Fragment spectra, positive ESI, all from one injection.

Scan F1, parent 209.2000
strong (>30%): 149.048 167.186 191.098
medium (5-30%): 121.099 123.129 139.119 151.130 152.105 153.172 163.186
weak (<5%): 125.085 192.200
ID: The ion is C13H25N2+. A better scan would help confirm this. Some main peaks are unassigned, so the spectrum may be mixed. Elutes at 1016 s.

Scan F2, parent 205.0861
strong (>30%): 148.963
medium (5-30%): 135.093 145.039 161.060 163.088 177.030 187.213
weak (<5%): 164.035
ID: Tentative composition C12H13O3+. A better scan would help confirm this. Some main peaks are unassigned, so the spectrum may be mixed. Elutes at 1045 s.

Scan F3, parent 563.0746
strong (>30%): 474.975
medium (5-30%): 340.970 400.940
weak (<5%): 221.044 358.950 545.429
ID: Likely inorganic or metal-containing ion. A better scan would help confirm this. Estimated probability 0.78. Elutes at 1040 s.

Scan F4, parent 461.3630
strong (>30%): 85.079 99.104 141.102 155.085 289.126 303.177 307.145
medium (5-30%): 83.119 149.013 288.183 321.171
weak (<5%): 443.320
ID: Tentative composition C29H49O4+. A better scan would help confirm this. Some main peaks are unassigned, so the spectrum may be mixed. Elutes at 1031 s.

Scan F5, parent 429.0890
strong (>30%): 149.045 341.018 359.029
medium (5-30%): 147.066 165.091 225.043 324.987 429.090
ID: Likely siloxane background ion. Estimated probability 0.95. Elutes at 1052 s.

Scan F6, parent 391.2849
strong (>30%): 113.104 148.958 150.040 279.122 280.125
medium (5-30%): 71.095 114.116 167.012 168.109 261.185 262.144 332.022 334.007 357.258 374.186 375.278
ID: Tentative composition C24H39O4+. A better scan would help confirm this. Some main peaks are unassigned, so the spectrum may be mixed. Elutes at 1008 s.

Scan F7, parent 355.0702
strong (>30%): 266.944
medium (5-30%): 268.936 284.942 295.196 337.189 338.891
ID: Likely siloxane background ion. A better scan would help confirm this. Estimated probability 0.93. Elutes at 1028 s.

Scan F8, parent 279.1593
strong (>30%): 149.024 [C8H5O3+]
weak (<5%): 279.159 [C16H23O4+ precursor]
ID: Likely formula C16H22O4 ([M+H]+, ion C16H23O4+). Estimated probability 0.86. Elutes at 1059 s.
Candidates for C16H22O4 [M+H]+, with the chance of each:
Diisobutyl phthalate, CC(C)COC(=O)c1ccccc1C(=O)OCC(C)C: 0.30
Octyl hydrogen phthalate, CCCCCCCCOC(=O)c1ccccc1C(=O)O: 0.05
Dibutyl phthalate, CCCCOC(=O)c1ccccc1C(=O)OCCCC: 0.05
not listed: 0.60

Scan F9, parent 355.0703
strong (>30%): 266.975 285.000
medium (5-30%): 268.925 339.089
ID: Likely siloxane background ion. A better scan would help confirm this. Estimated probability 0.93. Elutes at 1051 s.

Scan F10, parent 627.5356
strong (>30%): 341.306 [C21H41O3+] 627.536 [C41H71O4+ precursor]
medium (5-30%): 91.054 [C7H7+] 93.070 [C7H9+] 95.085 [C7H11+] 97.101 [C7H13+] 105.070 [C8H9+] 107.086 [C8H11+] 109.101 [C8H13+] 111.117 [C8H15+] 117.070 [C9H9+] 119.086 [C9H11+] 121.101 [C9H13+] 123.117 [C9H15+] 131.086 [C10H11+] 133.101 [C10H13+] 145.102 [C11H13+] 147.117 [C11H15+] 157.101 [C12H13+] 203.180 [C15H23+] 267.269 [C18H35O+] 269.227 [C20H29+] 395.317 [C24H43O4+]
weak (<5%): 137.133 [C10H17+] 161.133 [C12H17+] 171.117 [C13H15+]
ID: Tentative composition C41H71O4+. Elutes at 1021 s.

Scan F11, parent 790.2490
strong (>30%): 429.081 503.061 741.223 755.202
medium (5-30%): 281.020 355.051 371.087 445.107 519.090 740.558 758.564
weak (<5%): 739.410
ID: Likely siloxane background ion. A better scan would help confirm this. Estimated probability 0.93. Elutes at 1022 s.

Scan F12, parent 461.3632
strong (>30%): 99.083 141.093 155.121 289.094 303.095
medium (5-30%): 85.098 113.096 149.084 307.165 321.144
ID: Tentative composition C29H49O4+. A better scan would help confirm this. Some main peaks are unassigned, so the spectrum may be mixed. Elutes at 1011 s.

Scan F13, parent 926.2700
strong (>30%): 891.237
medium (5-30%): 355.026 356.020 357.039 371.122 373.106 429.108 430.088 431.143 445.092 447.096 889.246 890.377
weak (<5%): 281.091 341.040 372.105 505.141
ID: Likely siloxane background ion. A better scan would help confirm this. Estimated probability 0.93. Elutes at 1046 s.

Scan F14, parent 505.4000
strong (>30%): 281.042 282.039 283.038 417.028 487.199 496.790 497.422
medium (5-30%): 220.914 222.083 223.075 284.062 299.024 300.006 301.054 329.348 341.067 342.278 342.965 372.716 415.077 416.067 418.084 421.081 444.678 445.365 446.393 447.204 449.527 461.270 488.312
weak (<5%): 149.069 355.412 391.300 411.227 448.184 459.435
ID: Tentative composition C30H53N2O4+. A better scan would help confirm this. Some main peaks are unassigned, so the spectrum may be mixed. Elutes at 1028 s.

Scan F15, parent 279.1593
strong (>30%): 149.024 [C8H5O3+]
weak (<5%): 279.156
ID: Likely formula C16H22O4 ([M+H]+, ion C16H23O4+). Estimated probability 0.86. Elutes at 1035 s.
Candidates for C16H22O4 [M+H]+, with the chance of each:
Octyl hydrogen phthalate, CCCCCCCCOC(=O)c1ccccc1C(=O)O: 0.30
Diisobutyl phthalate, CC(C)COC(=O)c1ccccc1C(=O)OCC(C)C: 0.04
Dibutyl phthalate, CCCCOC(=O)c1ccccc1C(=O)OCCCC: 0.04
not listed: 0.62

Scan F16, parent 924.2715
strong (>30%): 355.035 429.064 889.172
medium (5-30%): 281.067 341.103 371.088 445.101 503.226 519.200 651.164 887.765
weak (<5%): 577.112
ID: Likely siloxane background ion. A better scan would help confirm this. Estimated probability 0.93. Elutes at 1058 s.

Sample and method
Organism or sample type: Homo sapiens
MS platform: LTQ Velos ETD
Study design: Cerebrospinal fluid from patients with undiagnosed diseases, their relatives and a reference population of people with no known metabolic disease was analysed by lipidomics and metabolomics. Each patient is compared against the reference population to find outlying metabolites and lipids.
Sample metadata: method: LC-MS/MS lipidomics, positive mode; material: cerebrospinal fluid; clinical group: reference population, no known metabolic disease
Dataset: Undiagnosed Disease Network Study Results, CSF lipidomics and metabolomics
